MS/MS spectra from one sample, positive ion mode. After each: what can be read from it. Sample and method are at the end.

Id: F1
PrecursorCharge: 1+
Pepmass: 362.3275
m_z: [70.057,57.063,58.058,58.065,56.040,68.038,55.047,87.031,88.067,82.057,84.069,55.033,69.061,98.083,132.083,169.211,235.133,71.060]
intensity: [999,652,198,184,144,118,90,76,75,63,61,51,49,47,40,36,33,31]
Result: Best ion formula, uncertain: C20H44NO4+. This scan alone may not settle the call. Much of the strong signal is not assigned to this ion. It comes off at 2.0 min.

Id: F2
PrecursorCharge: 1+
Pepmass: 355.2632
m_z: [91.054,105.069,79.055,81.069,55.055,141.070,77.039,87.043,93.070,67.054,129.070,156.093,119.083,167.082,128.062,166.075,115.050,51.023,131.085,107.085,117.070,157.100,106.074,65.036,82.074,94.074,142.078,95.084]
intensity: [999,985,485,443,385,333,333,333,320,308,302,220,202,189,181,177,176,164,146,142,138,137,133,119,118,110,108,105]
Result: Best ion formula, uncertain: C24H35O2+. Another ion of the same compound would help confirm this. (p = 0.78). It comes off at 2.2 min.
Peaks:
51.023: C4H3+
55.055: C4H7+
67.054: C5H7+
77.039: C6H5+
79.055: C6H7+
81.069: C6H9+
87.043: C4H7O2+
91.054: C7H7+
93.070: C7H9+
95.084: C7H11+
105.069: C8H9+
107.085: C8H11+
117.070: C9H9+
129.070: C10H9+
131.085: C10H11+
141.070: C11H9+
157.100: C12H13+ (C12H22O2 lost)

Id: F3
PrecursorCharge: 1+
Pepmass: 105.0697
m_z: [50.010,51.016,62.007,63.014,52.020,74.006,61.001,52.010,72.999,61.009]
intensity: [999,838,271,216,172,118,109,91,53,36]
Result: The ion is C8H9+. Much of the strong signal is not assigned to this ion. It comes off at 2.0 min.

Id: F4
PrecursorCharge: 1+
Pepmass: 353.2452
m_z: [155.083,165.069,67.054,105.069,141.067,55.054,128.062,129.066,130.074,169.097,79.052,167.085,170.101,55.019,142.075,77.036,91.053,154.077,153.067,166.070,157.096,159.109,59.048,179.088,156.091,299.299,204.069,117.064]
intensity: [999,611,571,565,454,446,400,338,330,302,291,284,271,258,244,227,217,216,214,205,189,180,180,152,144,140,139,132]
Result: Likely formula C24H32O2 ([M+H]+, ion C24H33O2+). Much of the strong signal is not assigned to this ion. It comes off at 1.8 min.

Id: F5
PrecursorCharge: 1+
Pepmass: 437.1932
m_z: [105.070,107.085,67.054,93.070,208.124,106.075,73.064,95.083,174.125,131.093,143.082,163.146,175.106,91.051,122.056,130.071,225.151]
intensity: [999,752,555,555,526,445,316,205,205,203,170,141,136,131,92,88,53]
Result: Best ion formula, uncertain: C24H30NaO6+. This scan alone may not settle the call. (p = 0.79). It comes off at 2.3 min.
Structure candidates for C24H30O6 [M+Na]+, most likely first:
24% Eplerenone, COC(=O)C1CC2=CC(=O)CCC2(C)C23OC2CC2(C)C(CCC24CCC(=O)O4)C13
76% other
Peaks:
67.054: C5H7+
73.064: C4H9O+
93.070: C7H9+
105.070: C8H9+
107.085: C8H11+

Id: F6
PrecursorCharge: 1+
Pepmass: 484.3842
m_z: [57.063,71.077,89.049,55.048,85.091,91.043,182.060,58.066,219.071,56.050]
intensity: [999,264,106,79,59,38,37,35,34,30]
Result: Best ion formula, uncertain: C24H54NO8+. This scan alone may not settle the call. Much of the strong signal is not assigned to this ion. It comes off at 2.3 min.

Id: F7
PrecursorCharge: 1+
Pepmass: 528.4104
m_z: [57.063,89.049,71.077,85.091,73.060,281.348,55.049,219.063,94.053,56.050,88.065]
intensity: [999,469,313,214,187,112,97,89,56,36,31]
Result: Best ion formula, uncertain: C26H58NO9+. This scan alone may not settle the call. Much of the strong signal is not assigned to this ion. It comes off at 2.3 min.

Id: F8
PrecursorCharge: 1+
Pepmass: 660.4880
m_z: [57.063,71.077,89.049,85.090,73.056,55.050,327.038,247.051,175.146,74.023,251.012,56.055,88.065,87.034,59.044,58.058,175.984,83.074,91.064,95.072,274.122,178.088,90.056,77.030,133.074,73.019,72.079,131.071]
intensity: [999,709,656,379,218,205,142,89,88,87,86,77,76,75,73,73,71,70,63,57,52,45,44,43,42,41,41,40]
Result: The ion is C32H70NO12+. This scan alone may not settle the call. Much of the strong signal is not assigned to this ion. It comes off at 2.3 min.

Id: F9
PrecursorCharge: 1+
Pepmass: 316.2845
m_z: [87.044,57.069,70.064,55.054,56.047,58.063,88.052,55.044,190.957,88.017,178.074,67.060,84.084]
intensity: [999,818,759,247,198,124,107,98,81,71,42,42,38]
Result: Best ion formula, uncertain: C18H38NO3+. (p = 0.53). It comes off at 2.1 min.
Peaks:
55.054: C4H7+
57.069: C4H9+
70.064: C4H8N+
87.044: C4H7O2+

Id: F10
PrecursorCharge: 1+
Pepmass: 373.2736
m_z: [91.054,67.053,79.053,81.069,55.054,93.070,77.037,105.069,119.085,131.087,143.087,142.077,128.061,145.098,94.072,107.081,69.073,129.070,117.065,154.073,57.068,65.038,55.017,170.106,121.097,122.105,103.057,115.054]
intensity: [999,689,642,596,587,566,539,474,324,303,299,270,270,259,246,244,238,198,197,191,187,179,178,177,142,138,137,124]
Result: Likely formula C24H36O3 ([M+H]+, ion C24H37O3+). (p = 0.75). It comes off at 2.2 min.
Peaks:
55.017: C3H3O+
55.054: C4H7+
57.068: C4H9+
65.038: C5H5+
67.053: C5H7+
77.037: C6H5+
79.053: C6H7+
81.069: C6H9+
91.054: C7H7+
93.070: C7H9+
105.069: C8H9+
115.054: C9H7+
119.085: C9H11+
129.070: C10H9+
143.087: C11H11+

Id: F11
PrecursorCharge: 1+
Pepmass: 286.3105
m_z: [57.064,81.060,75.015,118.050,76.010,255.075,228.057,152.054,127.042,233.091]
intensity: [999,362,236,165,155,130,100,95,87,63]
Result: Best ion formula, uncertain: C18H40NO+. This scan alone may not settle the call. Much of the strong signal is not assigned to this ion. It comes off at 2.3 min.

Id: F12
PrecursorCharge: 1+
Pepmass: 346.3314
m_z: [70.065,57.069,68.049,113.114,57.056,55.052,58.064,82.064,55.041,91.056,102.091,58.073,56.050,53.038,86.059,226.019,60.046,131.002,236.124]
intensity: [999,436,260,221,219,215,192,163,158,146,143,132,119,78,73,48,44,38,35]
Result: Likely formula C20H43NO3 ([M+H]+, ion C20H44NO3+). This scan alone may not settle the call. (p = 0.74). It comes off at 2.2 min.
Peaks:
53.038: C4H5+
56.050: C3H6N+
57.069: C4H9+
58.064: C3H8N+
68.049: C4H6N+
70.065: C4H8N+
82.064: C5H8N+
86.059: C4H8NO+
102.091: C5H12NO+

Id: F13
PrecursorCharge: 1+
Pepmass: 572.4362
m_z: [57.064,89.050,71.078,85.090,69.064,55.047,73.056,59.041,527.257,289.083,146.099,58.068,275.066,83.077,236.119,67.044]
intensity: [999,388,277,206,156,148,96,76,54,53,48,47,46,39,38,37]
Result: The ion is C28H62NO10+. This scan alone may not settle the call. Much of the strong signal is not assigned to this ion. It comes off at 2.3 min.

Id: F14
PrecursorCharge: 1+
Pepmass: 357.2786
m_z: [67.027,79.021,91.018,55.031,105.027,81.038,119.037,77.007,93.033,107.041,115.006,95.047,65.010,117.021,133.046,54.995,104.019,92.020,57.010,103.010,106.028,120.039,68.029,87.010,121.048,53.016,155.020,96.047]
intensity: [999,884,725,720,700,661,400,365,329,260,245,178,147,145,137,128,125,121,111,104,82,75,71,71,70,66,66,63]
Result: No annotation. It comes off at 2.2 min.

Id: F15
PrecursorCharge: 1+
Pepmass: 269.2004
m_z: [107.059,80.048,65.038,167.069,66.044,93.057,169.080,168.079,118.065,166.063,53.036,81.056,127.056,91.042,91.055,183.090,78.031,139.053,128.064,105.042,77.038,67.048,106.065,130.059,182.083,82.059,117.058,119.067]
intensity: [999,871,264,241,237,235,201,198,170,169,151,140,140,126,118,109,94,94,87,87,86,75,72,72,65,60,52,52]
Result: [M+H]+ of C18H24N2, probably 6PPD, CC(C)CC(C)Nc1ccc(Nc2ccccc2)cc1. (p = 0.86). It comes off at 1.8 min.
Structure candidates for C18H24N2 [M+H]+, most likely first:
86% 6PPD, CC(C)CC(C)Nc1ccc(Nc2ccccc2)cc1
4% 4-N-hexan-2-yl-1-N-phenylbenzene-1,4-diamine, CCCCC(C)Nc1ccc(Nc2ccccc2)cc1
10% other
Peaks:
65.038: C5H5+
77.038: C6H5+ phenyl
80.048: C5H6N+ (C13H19N lost)
91.055: C7H7+ (C11H18N2 lost)
106.065: C7H8N+ (C11H17N lost)
107.059: C6H7N2+ (C12H18 lost)
118.065: C8H8N+ (C10H17N lost)
139.053: C11H7+ (C7H18N2 lost)
168.079: C12H10N+ (C6H15N lost)
183.090: C12H11N2+ (C6H14 lost)

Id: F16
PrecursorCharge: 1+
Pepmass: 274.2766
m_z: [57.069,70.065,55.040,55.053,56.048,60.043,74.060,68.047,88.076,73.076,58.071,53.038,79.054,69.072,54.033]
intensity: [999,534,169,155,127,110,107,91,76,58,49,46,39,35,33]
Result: Likely Lauryldiethanolamine, CCCCCCCCCCCCN(CCO)CCO or a close isomer (C16H35NO2, [M+H]+). Class: Organonitrogen compounds. (p = 0.82). It comes off at 1.9 min.
Structure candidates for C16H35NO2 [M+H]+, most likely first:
82% Lauryldiethanolamine, CCCCCCCCCCCCN(CCO)CCO
18% other
Peaks:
53.038: C4H5+
55.053: C4H7+
56.048: C3H6N+
57.069: C4H9+
60.043: C2H6NO+
70.065: C4H8N+
74.060: C3H8NO+
88.076: C4H10NO+ (C12H26O lost)

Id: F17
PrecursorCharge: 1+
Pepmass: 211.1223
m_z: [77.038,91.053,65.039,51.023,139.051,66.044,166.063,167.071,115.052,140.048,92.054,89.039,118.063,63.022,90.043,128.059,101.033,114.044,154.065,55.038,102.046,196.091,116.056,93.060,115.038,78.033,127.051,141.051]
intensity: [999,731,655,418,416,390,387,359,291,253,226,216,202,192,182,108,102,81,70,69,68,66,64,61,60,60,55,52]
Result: Likely formula C14H14N2 ([M+H]+, ion C14H15N2+). (p = 0.88). It comes off at 1.8 min.
Structure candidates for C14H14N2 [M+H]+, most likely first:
7% N,N-diphenylaziridin-1-amine, c1ccc(N(c2ccccc2)N2CC2)cc1
5% 2-ethenyl-1,1-diphenylhydrazine, C=CNN(c1ccccc1)c1ccccc1
88% other
Peaks:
51.023: C4H3+ (C10H12N2 lost)
63.022: C5H3+ (C9H12N2 lost)
65.039: C5H5+ (C9H10N2 lost)
77.038: C6H5+ (C8H10N2 lost)
78.033: C5H4N+ (C9H11N lost)
89.039: C7H5+ (C7H10N2 lost)
91.053: C7H7+ (C7H8N2 lost)
115.052: C9H7+ (C5H8N2 lost)
140.048: C10H6N+ (C4H9N lost)
154.065: C11H8N+ (C3H7N lost)
166.063: C12H8N+ (C2H7N lost)

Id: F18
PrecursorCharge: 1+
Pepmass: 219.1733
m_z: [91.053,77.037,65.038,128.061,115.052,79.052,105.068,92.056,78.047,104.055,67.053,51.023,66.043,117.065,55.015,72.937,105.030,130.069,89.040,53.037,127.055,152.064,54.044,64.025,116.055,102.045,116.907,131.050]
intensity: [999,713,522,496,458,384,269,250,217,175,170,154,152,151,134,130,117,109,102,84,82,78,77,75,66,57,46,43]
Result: Likely formula C15H22O ([M+H]+, ion C15H23O+). This scan alone may not settle the call. (p = 0.75). It comes off at 1.7 min.
Peaks:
51.023: C4H3+ (C11H20O lost)
53.037: C4H5+ (C11H18O lost)
65.038: C5H5+ (C10H18O lost)
67.053: C5H7+ (C10H16O lost)
79.052: C6H7+ (C9H16O lost)
89.040: C7H5+ (C8H18O lost)
91.053: C7H7+ (C8H16O lost)
115.052: C9H7+ (C6H16O lost)

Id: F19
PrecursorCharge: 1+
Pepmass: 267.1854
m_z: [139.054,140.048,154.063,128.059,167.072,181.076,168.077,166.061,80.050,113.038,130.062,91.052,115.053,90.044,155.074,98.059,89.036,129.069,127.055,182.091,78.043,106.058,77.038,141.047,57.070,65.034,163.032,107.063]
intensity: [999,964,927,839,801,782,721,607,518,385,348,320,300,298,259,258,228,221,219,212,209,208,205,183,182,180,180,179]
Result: Likely calcium adduct ion: CaC14H29NO+. (p = 0.55). It comes off at 1.7 min.

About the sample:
Source: Antarctic bacteria
MS platform: Agilent QTOF
Preparation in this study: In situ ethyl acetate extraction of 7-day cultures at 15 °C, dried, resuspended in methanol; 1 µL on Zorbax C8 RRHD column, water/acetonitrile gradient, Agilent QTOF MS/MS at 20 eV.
Medium: CGA
Treatment: sodium nitroprusside (SNP)
Title: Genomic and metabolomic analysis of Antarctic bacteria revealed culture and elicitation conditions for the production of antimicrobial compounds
